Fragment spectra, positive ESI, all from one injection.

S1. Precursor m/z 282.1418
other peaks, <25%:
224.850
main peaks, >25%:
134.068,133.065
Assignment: Tentative composition C15H21O5+. What was isolated is the M+1 isotope of that ion. Eluted at 5.6 min.

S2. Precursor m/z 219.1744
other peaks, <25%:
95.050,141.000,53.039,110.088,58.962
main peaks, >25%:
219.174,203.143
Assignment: C15H23O+; most likely C15H22O as [M+H]+. No structure assigned. (p = 0.86). Eluted at 9.8 min.
Peaks: m/z 53.039 C4H5+ (loss of C11H18O); m/z 95.050 C6H7O+ (loss of C9H16); m/z 203.143 C14H19O+ (loss of CH4); m/z 219.174 precursor

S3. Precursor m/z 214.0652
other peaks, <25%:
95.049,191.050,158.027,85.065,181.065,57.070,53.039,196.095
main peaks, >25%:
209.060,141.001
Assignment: Small ions: 95.049 C6H7O+, 85.065 C5H9O+, 57.070 C4H9+. No formula scored well. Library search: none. Eluted at 2.3 min.

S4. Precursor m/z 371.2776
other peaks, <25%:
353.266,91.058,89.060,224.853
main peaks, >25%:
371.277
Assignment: Likely siloxane background ion. This scan alone may not settle the call. (p = 0.92). Eluted at 5.9 min.

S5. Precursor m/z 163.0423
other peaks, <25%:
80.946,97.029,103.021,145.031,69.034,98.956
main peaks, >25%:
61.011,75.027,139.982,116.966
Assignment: Tentatively 5-methylsulfanyl-3-oxopentanoic acid, CSCCC(=O)CC(=O)O (C6H10O3S, [M+H]+). (p = 0.54). Eluted at 3.4 min.
Structure candidates for C6H10O3S [M+H]+, most likely first: 5-methylsulfanyl-3-oxopentanoic acid, CSCCC(=O)CC(=O)O, p=0.54; other, p=0.46
Peaks: m/z 61.011 C2H5S+ (loss of C4H6O3); m/z 69.034 C4H5O+ (loss of C2H6O2S); m/z 75.027 C3H7S+ (loss of C3H4O3); m/z 97.029 C5H5O2+ (loss of CH6OS); m/z 103.021 C4H7OS+ (loss of C2H4O2); m/z 145.031 C6H9O2S+ (loss of H2O)

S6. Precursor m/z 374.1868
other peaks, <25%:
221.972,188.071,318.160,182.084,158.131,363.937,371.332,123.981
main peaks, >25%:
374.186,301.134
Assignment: C23H24N3O2+; most likely C23H23N3O2 as [M+H]+. No structure assigned. This scan alone may not settle the call. (p = 0.87). Eluted at 3.7 min.
Peaks: m/z 182.084 C12H10N2+•; m/z 188.071 C11H10NO2+ (loss of C12H14N2); m/z 301.134 C20H17N2O+ (loss of C3H7NO); m/z 318.160 C20H20N3O+ (loss of C3H4O); m/z 374.186 precursor

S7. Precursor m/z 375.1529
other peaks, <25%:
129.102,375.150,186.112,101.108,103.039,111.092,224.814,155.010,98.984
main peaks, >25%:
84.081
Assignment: Small ions: 129.102 C6H13N2O+, 111.092 C6H11N2+, 103.039 C4H7O3+, 101.108 C5H13N2+, 84.081 C5H10N+. Possible markers: 84.081 (lysine or pipecolate immonium). No formula scored well. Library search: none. Eluted at 5.0 min.

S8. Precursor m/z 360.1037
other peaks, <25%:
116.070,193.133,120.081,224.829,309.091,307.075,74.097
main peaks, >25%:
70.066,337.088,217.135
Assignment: Small ions: 120.081 C8H10N+, 116.070 C5H10NO2+, 74.097 C4H12N+. No formula scored well. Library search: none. Eluted at 2.3 min.

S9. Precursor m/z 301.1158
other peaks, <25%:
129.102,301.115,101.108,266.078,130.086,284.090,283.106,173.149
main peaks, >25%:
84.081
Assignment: C9H22N2O7P+; most likely C9H21N2O7P as [M+H]+. No structure assigned. (p = 0.76). Eluted at 5.0 min.
Structure candidates for C9H21N2O7P [M+H]+, most likely first: NCCCCC(N)C(=O)OCC(O)COP(=O)(O)O (in silico), p=0.18; other, p=0.82
Peaks: m/z 84.081 C5H10N+; m/z 101.108 C5H13N2+; m/z 129.102 C6H13N2O+ (loss of C3H9O6P); m/z 130.086 C6H12NO2+ (loss of C3H10NO5P); m/z 266.078 C9H17NO6P+ (loss of H2O + NH3); m/z 301.115 precursor

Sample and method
Organism or sample type: Bacillus subtilis
Instrument: Q Exactive HF
Study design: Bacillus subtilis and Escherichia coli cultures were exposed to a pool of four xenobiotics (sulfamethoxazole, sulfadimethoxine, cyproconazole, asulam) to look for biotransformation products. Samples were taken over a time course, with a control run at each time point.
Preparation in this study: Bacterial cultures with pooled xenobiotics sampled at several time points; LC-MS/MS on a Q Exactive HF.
Sample metadata: method: Q Exactive HF; time: time point 7
Data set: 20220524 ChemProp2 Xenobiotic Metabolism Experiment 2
